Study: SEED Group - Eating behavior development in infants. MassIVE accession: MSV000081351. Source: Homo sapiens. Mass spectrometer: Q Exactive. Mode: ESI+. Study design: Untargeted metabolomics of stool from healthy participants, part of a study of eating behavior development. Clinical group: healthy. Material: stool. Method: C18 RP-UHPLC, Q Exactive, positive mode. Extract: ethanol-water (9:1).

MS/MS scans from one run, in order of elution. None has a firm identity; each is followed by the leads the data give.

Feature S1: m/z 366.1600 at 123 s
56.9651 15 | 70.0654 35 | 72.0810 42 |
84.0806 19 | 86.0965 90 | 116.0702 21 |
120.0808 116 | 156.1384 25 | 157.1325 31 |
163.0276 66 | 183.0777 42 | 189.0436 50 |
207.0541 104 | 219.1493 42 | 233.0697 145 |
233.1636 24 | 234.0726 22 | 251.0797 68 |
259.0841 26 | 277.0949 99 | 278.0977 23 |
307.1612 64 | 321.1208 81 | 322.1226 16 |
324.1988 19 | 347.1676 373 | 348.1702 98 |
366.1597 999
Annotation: Low-mass fragments fit 156.1384 C9H18NO+, 120.0808 C8H10N+, 116.0702 C5H10NO2+, 86.0965 C5H12N+, 84.0806 C5H10N+, 72.0810 C4H10N+, 70.0654 C4H8N+.

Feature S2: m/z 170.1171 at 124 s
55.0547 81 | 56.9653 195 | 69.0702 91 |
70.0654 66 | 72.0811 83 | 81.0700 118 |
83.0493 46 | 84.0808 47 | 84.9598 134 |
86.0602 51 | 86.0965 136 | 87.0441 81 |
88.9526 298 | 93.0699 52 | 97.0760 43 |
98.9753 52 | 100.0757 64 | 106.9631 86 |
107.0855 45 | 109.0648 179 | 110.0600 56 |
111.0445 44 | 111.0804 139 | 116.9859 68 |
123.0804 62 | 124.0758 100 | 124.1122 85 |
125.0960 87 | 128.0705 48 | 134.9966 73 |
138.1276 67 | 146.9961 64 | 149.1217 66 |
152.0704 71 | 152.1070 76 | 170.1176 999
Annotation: Best ion formula, uncertain: C9H16NO2+. (p = 0.81).
Fragment ions: 170.1176: precursor; 152.1070: C9H14NO+ (H2O lost); 128.0705: C6H10NO2+ (C3H6 lost); 125.0960: C8H13O+ (CH3NO lost); 124.1122: C8H14N+ (CH2O2 lost); 124.0758: C7H10NO+ (C2H6O lost); 123.0804: C8H11O+ (CH5NO lost); 111.0804: C7H11O+ (C2H5NO lost); 111.0445: C6H7O2+ (C3H9N lost); 110.0600: C6H8NO+ (C3H8O lost); 109.0648: C7H9O+ (C2H7NO lost); 107.0855: C8H11+ (CH5NO2 lost); 100.0757: C5H10NO+ (C4H6O lost); 93.0699: C7H9+ (C2H7NO2 lost); 87.0441: C4H7O2+ (C5H9N lost); 86.0965: C5H12N+ (C4H4O2 lost); 86.0602: C4H8NO+ (C5H8O lost); 84.0808: C5H10N+ (C4H6O2 lost); 83.0493: C5H7O+ (C4H9NO lost); 81.0700: C6H9+ (C3H7NO2 lost); 72.0811: C4H10N+ (C5H6O2 lost); 70.0654: C4H8N+; 69.0702: C5H9+; 55.0547: C4H7+

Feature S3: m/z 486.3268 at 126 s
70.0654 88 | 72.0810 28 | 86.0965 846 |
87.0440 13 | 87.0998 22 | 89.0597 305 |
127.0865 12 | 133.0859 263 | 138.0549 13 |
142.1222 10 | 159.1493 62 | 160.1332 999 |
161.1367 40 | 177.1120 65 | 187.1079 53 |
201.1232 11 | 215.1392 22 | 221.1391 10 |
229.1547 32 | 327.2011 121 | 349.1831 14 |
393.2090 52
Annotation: Best ion formula, uncertain: C22H48NO10+. This ion alone may not settle the call. (p = 0.72).
Fragment ions: 327.2011: C14H31O8+; 177.1120: C8H17O4+; 160.1332: C8H18NO2+; 89.0597: C4H9O2+; 86.0965: C5H12N+; 70.0654: C4H8N+

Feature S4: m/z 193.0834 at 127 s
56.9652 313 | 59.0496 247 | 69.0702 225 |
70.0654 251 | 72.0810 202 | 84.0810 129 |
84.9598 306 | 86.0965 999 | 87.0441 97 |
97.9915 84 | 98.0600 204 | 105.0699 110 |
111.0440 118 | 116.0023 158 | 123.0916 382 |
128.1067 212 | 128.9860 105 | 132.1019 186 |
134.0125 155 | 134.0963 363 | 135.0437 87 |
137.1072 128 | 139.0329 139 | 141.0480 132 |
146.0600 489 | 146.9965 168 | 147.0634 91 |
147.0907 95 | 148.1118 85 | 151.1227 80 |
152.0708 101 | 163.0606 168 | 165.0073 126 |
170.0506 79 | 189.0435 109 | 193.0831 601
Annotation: Low-mass fragments fit 152.0708 C8H10NO2+, 123.0916 C7H11N2+, 111.0440 C6H7O2+, 98.0600 C5H8NO+, 87.0441 C4H7O2+, 86.0965 C5H12N+, 84.0810 C5H10N+, 72.0810 C4H10N+, 70.0654 C4H8N+, 69.0702 C5H9+, 59.0496 C3H7O+.

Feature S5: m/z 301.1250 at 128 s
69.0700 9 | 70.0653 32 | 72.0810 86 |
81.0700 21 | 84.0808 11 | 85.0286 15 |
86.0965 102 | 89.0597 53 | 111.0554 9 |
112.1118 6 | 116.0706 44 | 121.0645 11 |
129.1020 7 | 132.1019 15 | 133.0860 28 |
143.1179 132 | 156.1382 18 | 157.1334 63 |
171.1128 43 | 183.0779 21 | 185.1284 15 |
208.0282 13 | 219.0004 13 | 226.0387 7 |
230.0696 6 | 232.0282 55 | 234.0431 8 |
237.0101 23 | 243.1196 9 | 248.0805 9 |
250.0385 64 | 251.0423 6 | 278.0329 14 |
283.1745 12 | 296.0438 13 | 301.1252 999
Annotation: Low-mass fragments fit 89.0597 C4H9O2+, 86.0965 C5H12N+, 85.0286 C4H5O2+, 84.0808 C5H10N+, 81.0700 C6H9+, 72.0810 C4H10N+, 70.0653 C4H8N+, 69.0700 C5H9+.

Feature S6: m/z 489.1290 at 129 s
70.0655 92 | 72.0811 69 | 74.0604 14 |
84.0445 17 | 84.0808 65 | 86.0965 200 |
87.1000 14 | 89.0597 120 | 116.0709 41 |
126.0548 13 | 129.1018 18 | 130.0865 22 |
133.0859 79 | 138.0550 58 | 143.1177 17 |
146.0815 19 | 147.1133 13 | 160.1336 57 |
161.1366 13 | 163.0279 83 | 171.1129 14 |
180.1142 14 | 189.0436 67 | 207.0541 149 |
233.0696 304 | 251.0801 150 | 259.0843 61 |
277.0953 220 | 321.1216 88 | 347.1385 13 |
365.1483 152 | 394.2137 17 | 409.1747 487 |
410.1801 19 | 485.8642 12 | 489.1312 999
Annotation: Low-mass fragments fit 160.1336 C8H18NO2+, 138.0550 C7H8NO2+, 116.0709 C5H10NO2+, 89.0597 C4H9O2+, 86.0965 C5H12N+, 84.0808 C5H10N+, 72.0811 C4H10N+, 70.0655 C4H8N+.

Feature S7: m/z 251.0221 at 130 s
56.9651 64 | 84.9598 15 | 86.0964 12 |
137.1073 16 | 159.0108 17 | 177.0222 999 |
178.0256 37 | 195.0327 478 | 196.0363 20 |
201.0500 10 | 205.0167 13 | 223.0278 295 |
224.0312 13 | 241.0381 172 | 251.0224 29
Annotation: Reads as calcium adduct ion (CaC10H11O5+). (p = 0.95)

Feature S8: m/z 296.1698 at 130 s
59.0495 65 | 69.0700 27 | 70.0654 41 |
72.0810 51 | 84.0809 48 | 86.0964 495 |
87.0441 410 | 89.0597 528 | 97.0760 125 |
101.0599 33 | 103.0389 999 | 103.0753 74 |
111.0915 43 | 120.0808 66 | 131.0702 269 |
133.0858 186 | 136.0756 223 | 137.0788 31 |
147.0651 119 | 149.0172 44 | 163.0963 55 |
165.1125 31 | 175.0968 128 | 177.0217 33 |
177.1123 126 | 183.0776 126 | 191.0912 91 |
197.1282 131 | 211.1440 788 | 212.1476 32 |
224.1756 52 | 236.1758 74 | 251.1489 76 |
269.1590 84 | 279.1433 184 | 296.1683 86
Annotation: Best ion formula, uncertain: C12H26NO7+. (p = 0.75).
Fragment ions: 296.1683: precursor; 279.1433: C12H23O7+ (NH3 lost); 269.1590: C11H25O7+ (HCN lost); 251.1489: C11H23O6+ (CH3NO lost); 191.0912: C8H15O5+; 177.1123: C8H17O4+; 175.0968: C8H15O4+; 163.0963: C7H15O4+; 147.0651: C6H11O4+; 131.0702: C6H11O3+; 103.0753: C5H11O2+; 103.0389: C4H7O3+; 89.0597: C4H9O2+; 87.0441: C4H7O2+; 59.0495: C3H7O+

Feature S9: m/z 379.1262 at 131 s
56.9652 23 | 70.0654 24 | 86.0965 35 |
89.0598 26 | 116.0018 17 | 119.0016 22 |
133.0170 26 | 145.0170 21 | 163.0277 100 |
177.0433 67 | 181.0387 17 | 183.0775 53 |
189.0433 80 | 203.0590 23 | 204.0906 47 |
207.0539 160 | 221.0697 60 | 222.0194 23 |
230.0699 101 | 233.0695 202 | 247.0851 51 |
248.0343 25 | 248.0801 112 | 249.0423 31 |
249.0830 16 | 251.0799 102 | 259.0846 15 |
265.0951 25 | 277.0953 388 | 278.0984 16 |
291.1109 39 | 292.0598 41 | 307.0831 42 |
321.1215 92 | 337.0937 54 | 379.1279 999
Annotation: Likely metal adduct ion. (p = 0.53)

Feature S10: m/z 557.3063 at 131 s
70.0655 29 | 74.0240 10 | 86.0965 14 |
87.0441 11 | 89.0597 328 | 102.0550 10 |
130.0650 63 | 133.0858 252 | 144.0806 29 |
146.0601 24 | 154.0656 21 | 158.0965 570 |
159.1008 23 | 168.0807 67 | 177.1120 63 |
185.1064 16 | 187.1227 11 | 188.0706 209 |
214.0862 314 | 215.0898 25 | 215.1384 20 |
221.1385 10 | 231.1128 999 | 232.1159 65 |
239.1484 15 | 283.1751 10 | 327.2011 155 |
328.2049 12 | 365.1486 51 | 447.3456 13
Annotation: Formula candidates: C27H45N2O10+ (score 0.56, explains 94%). Assuming C27H45N2O10+: main product ions: 327.2011 C14H31O8+, 231.1128 C13H15N2O2+, 214.0862 C13H12NO2+, 188.0706 C11H10NO2+, 177.1120 C8H17O4+, 168.0807 C12H10N+, 158.0965 C11H12N+, 130.0650 C9H8N+, 89.0597 C4H9O2+.

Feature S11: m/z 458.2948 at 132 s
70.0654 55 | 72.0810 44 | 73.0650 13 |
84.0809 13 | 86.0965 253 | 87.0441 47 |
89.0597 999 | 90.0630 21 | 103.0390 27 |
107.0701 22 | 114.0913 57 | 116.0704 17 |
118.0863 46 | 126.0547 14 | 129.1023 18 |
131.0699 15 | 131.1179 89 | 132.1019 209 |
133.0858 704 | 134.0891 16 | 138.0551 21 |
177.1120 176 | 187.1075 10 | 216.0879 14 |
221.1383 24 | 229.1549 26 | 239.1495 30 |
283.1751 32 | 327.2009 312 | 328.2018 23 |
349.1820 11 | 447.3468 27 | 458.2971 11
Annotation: Best ion formula, uncertain: C20H44NO10+. (p = 0.65).
Fragment ions: 458.2971: precursor; 327.2009: C14H31O8+; 177.1120: C8H17O4+; 89.0597: C4H9O2+; 87.0441: C4H7O2+

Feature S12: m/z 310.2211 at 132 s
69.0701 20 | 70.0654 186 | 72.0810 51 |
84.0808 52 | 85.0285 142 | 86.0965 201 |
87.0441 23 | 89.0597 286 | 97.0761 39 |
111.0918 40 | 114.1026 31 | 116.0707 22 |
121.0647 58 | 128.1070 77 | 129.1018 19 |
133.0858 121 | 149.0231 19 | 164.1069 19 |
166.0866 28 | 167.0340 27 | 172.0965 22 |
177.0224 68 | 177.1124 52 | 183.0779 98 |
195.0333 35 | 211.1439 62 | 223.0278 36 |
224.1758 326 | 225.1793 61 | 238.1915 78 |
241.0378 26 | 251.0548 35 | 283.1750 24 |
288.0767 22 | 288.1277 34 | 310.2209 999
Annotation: Best ion formula, uncertain: C14H32NO6+. This scan alone may not settle the call. (p = 0.68).
Fragment ions: 310.2209: precursor; 177.1124: C8H17O4+; 166.0866: C9H12NO2+; 164.1069: C10H14NO+; 128.1070: C7H14NO+; 121.0647: C8H9O+; 116.0707: C5H10NO2+; 89.0597: C4H9O2+; 87.0441: C4H7O2+; 86.0965: C5H12N+; 85.0285: C4H5O2+; 84.0808: C5H10N+; 72.0810: C4H10N+; 70.0654: C4H8N+; 69.0701: C5H9+

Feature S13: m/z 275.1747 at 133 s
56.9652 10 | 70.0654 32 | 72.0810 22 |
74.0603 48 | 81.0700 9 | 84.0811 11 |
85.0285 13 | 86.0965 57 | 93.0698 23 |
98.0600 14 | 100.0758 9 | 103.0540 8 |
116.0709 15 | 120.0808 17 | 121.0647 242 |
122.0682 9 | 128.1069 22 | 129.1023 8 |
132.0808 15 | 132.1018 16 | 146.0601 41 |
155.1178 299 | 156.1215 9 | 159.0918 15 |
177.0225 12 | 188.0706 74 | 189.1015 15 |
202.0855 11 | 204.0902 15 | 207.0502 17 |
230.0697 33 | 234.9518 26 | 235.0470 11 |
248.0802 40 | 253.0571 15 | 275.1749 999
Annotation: Best ion formula, uncertain: C16H23N2O2+. (p = 0.51).
Fragment ions: 275.1749: precursor; 189.1015: C11H13N2O+ (C5H10O lost); 188.0706: C11H10NO2+ (C5H13N lost); 159.0918: C10H11N2+; 155.1178: C8H15N2O+; 146.0601: C9H8NO+; 132.1018: C6H14NO2+; 132.0808: C9H10N+; 128.1069: C7H14NO+; 121.0647: C8H9O+; 120.0808: C8H10N+; 116.0709: C5H10NO2+; 98.0600: C5H8NO+; 93.0698: C7H9+; 86.0965: C5H12N+; 85.0285: C4H5O2+; 74.0603: C3H8NO+; 72.0810: C4H10N+; 70.0654: C4H8N+

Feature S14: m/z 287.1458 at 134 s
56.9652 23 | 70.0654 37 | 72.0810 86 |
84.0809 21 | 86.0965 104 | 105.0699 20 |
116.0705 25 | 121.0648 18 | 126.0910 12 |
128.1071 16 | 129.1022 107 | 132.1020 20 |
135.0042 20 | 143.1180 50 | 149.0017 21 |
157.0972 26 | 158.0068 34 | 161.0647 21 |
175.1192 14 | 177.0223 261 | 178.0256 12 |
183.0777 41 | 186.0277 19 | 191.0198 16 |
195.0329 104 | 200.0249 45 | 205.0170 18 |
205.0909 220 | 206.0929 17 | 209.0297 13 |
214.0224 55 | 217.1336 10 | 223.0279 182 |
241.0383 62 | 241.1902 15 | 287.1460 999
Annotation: Low-mass fragments fit 121.0648 C8H9O+, 116.0705 C5H10NO2+, 105.0699 C8H9+, 86.0965 C5H12N+, 84.0809 C5H10N+, 72.0810 C4H10N+, 70.0654 C4H8N+.

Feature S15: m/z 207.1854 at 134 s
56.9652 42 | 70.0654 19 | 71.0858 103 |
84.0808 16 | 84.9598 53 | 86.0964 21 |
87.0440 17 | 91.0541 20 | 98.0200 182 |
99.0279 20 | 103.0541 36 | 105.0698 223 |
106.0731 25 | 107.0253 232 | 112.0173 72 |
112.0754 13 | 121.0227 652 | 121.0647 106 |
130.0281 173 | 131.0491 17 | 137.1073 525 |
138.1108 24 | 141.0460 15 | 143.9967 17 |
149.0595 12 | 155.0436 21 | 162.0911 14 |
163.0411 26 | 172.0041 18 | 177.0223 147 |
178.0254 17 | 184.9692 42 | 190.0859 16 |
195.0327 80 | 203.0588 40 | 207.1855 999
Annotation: Best ion formula, uncertain: C13H23N2+.

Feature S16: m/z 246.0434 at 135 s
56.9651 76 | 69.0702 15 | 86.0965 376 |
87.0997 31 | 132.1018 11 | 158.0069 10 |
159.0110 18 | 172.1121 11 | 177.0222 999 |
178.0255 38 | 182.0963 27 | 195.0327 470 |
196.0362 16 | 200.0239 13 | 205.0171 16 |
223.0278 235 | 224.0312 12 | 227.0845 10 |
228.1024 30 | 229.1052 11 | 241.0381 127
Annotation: Reads as calcium adduct ion (CaC11H12NO3+). (p = 0.63)
